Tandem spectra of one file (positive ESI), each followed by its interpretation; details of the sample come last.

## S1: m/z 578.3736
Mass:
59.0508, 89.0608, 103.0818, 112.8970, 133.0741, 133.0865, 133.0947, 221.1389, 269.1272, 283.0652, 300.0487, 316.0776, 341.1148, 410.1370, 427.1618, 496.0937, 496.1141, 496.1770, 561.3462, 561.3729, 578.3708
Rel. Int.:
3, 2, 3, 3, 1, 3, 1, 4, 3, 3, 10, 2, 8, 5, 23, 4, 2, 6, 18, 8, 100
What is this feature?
By mass alone: 133.0865 C6H13O3+, 89.0608 C4H9O2+. Eluted at 0.4 min.

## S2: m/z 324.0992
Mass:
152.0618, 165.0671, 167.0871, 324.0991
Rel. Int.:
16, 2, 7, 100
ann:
C12H8+•, C8H14KO+, -, C17H19KNO3+ (precursor)
Identity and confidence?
Likely Piperine, O=C(C=CC=Cc1ccc2c(c1)OCO2)N1CCCCC1 (C17H19NO3, [M+K]+). Class: Benzodioxoles. Another ion of the same compound would help confirm this. (p = 0.83). Eluted at 0.6 min.

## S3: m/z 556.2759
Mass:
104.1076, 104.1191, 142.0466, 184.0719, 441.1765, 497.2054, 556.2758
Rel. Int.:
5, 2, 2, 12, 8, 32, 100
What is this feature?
Losses from the precursor: C3H9N to 497.2054. By mass alone: 104.1191 C4H14N3+, 104.1076 C5H14NO+. Possible markers: 104.1076 (choline). Eluted at 1.1 min.

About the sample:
Species: Homo sapiens
Study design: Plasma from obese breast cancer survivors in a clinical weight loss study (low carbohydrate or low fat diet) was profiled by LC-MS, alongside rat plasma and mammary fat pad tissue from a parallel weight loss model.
Material: plasma
Method: QTOF positive mode
Data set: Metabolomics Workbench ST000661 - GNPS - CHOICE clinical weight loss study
